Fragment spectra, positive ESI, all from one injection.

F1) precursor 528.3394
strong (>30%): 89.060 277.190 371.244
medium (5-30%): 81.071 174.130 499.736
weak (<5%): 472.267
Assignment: Low-mass fragments fit 89.060 C4H9O2+, 81.071 C6H9+. Possible markers: 89.060 (polyethylene glycol unit). No formula scored well. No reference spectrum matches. RT 2.1 min.

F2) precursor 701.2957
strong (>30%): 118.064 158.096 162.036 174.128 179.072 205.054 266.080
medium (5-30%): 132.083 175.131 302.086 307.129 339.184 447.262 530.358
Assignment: Low-mass fragments fit 174.128 C12H16N+, 158.096 C11H12N+. Ranked ion formulas (unconfirmed): C39H40F3N4O5+ 0.54. If right, neutral C39H39F3N4O5, [M+H]+. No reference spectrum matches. RT 2.0 min.

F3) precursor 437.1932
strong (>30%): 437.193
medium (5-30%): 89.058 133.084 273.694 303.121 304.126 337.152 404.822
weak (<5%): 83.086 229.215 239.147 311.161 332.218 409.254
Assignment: Tentative composition C24H30NaO6+. This scan alone may not settle the call. RT 2.0 min.

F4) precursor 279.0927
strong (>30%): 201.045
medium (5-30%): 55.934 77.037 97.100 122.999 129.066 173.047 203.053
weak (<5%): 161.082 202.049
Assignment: Triphenylphosphine oxide, O=P(c1ccccc1)(c1ccccc1)c1ccccc1; C18H15OP, [M+H]+. No standard was run. This scan alone may not settle the call. RT 2.0 min.
Possible structures for C18H15OP [M+H]+ (probability): Triphenylphosphine oxide, O=P(c1ccccc1)(c1ccccc1)c1ccccc1 93%; other 7%
Peak assignments: m/z 122.999 C6H4OP+; m/z 201.045 C12H10OP+

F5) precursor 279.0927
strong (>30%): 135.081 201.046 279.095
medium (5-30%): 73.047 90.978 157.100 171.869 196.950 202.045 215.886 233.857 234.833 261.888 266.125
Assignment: Likely Triphenylphosphine oxide, O=P(c1ccccc1)(c1ccccc1)c1ccccc1 (C18H15OP, [M+H]+). RT 2.0 min.

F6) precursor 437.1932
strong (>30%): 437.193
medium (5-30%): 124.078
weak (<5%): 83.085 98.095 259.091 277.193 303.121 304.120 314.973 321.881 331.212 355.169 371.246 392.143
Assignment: The ion is C24H30NaO6+. This scan alone may not settle the call. RT 2.1 min.

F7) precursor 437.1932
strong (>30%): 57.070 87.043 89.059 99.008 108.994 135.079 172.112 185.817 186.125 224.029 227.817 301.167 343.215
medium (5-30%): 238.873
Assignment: Tentative composition C24H30NaO6+. This scan alone may not settle the call. RT 2.0 min.

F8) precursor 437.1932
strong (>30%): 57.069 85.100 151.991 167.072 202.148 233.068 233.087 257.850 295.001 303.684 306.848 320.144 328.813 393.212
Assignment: Tentative composition C24H30NaO6+. This scan alone may not settle the call. Much of the strong signal is not assigned to this ion. RT 2.0 min.

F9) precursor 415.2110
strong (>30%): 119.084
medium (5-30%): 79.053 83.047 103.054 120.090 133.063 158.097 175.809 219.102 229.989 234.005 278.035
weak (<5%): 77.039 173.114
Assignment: Tentative composition C24H31O6+. RT 2.1 min.

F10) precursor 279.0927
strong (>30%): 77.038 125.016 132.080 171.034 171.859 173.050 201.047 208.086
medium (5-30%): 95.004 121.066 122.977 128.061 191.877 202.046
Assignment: The ion is C18H16OP+. RT 2.0 min.

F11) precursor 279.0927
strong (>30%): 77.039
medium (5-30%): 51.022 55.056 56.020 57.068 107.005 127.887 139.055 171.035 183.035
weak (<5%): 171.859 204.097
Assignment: The ion is C18H16OP+. RT 2.1 min.

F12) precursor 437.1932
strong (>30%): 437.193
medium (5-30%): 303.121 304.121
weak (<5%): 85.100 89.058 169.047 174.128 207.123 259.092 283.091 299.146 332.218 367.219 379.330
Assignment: Tentative composition C24H30NaO6+. This scan alone may not settle the call. RT 2.0 min.
Possible structures for C24H30O6 [M+Na]+ (probability): Dimethyldibenzylidene sorbitol, Cc1ccc(C2OC3COC(c4ccc(C)c(C)c4)OC3C(C(O)CO)O2)cc1C 26%; CCc1ccc(C2OC3COC(c4ccc(CC)cc4)OC3C(C(O)CO)O2)cc1 6%; Cc1ccc(C2OC3COC(c4ccc(C)cc4C)OC3C(C(O)CO)O2)c(C)c1 3%; other 65%
Peak assignments: m/z 169.047 C6H10NaO4+; m/z 207.123 C9H19O5+; m/z 299.146 C13H24NaO6+; m/z 303.121 C15H20NaO5+; m/z 437.193 C24H30NaO6+ precursor

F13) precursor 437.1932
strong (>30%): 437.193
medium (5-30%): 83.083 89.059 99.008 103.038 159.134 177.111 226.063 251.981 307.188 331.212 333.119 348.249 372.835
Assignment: Tentative composition C24H30NaO6+. RT 2.0 min.

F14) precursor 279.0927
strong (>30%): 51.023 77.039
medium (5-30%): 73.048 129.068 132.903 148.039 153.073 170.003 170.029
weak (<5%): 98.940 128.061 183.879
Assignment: The ion is C18H16OP+. This scan alone may not settle the call. RT 2.0 min.

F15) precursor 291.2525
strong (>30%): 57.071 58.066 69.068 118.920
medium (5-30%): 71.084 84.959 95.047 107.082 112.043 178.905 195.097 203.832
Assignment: Tentative composition C16H35O4+. This scan alone may not settle the call. Much of the strong signal is not assigned to this ion. RT 2.1 min.

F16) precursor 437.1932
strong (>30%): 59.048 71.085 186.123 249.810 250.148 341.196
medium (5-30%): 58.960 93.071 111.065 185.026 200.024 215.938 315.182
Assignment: Tentative composition C24H30NaO6+. This scan alone may not settle the call. RT 2.1 min.

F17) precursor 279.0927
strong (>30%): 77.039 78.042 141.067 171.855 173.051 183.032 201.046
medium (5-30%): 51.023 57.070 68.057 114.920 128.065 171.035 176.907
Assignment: Triphenylphosphine oxide, O=P(c1ccccc1)(c1ccccc1)c1ccccc1; C18H15OP, [M+H]+. No standard was run. RT 2.1 min.

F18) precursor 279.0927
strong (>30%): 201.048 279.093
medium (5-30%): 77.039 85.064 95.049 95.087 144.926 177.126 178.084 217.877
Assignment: The ion is C18H16OP+. RT 2.1 min.

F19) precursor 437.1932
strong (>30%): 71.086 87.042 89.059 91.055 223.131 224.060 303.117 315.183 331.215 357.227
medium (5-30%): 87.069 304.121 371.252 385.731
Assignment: Tentative composition C24H30NaO6+. This scan alone may not settle the call. RT 2.0 min.
Peak assignments: m/z 71.086 C5H11+; m/z 91.055 C7H7+; m/z 223.131 C11H20NaO3+

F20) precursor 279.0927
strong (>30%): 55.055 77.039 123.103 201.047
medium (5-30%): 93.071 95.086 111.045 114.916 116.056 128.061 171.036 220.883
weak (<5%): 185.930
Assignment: The ion is C18H16OP+. RT 2.1 min.

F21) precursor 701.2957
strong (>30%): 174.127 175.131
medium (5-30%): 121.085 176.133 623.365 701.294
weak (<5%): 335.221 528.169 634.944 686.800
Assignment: Low-mass fragments fit 174.127 C12H16N+, 121.085 C5H13O3+. No formula scored well. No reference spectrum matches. RT 2.0 min.

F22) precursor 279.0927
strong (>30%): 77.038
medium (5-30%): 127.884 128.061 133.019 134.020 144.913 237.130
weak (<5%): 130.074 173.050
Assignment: The ion is C18H16OP+. RT 2.1 min.

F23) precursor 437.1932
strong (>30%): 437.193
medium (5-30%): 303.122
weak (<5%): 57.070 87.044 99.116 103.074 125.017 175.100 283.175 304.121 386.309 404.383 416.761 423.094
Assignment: C24H30NaO6+; most likely C24H30O6 as [M+Na]+. No structure assigned. This scan alone may not settle the call. RT 2.0 min.
Possible structures for C24H30O6 [M+Na]+ (probability): Dimethyldibenzylidene sorbitol, Cc1ccc(C2OC3COC(c4ccc(C)c(C)c4)OC3C(C(O)CO)O2)cc1C 21%; CCc1ccc(C2OC3COC(c4ccc(CC)cc4)OC3C(C(O)CO)O2)cc1 5%; Cc1ccc(C2OC3COC(c4ccc(C)cc4C)OC3C(C(O)CO)O2)c(C)c1 4%; Cc1ccc(C2OCC(C3OC(c4ccc(C)c(C)c4)OC3C(O)CO)O2)cc1C 4%; other 66%
Peak assignments: m/z 57.070 C4H9+; m/z 87.044 C4H7O2+; m/z 99.116 C7H15+; m/z 303.122 C17H19O5+; m/z 437.193 C24H30NaO6+ precursor

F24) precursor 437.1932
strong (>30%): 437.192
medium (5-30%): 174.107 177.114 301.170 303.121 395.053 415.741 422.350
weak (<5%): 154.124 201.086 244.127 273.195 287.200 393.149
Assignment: The ion is C24H30NaO6+. This scan alone may not settle the call. RT 2.1 min.

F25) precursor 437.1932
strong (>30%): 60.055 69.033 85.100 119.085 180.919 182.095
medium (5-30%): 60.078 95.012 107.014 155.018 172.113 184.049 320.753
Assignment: Tentative composition C24H30NaO6+. This scan alone may not settle the call. RT 2.1 min.

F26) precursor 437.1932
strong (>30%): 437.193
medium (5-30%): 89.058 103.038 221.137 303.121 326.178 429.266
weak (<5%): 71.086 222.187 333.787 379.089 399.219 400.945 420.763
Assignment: The ion is C24H30NaO6+. This scan alone may not settle the call. RT 2.1 min.

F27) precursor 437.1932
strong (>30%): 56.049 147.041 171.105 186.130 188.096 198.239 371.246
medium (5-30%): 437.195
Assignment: Tentative composition C24H30NaO6+. This scan alone may not settle the call. Much of the strong signal is not assigned to this ion. RT 2.1 min.

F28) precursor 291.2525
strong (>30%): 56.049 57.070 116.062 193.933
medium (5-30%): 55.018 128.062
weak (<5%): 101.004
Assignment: Tentative composition C16H35O4+. This scan alone may not settle the call. RT 2.1 min.

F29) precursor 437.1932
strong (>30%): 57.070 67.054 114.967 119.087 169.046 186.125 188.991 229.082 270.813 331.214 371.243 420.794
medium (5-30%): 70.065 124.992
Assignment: Low-mass fragments fit 70.065 C4H8N+, 67.054 C5H7+, 57.070 C4H9+. Possible markers: 70.065 (proline immonium). Ranked ion formulas (unconfirmed): C22H33N2O3S2+ 0.12. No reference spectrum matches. RT 2.0 min.

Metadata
Instrument: 6545 Q-TOF LC/MS
Method: Agilent 6545 Q-TOF LC/MS
Run type: blank
Title: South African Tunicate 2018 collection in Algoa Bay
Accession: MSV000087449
